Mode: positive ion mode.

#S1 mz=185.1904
69.0707:100[C5H9+] 81.0703:24[C6H9+] 97.0656:32 97.1018:81[C7H13+ loss of C5H12O] 107.0864:37 109.0652:22 125.0960:21 149.1332:24
Call: Tentatively the lipid FOH 12:1 (C12H24O, [M+H]+). tR 18.7 min.

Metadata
Organism: Mus musculus
Mass spectrometer: Q-Exactive
Study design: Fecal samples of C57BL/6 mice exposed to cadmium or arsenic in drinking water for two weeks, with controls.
Method: nanoLC Q-Exactive positive DDA
Material: feces
Time: 2 weeks exposure
Medium: drinking water
Strain: C57BL/6
Dataset: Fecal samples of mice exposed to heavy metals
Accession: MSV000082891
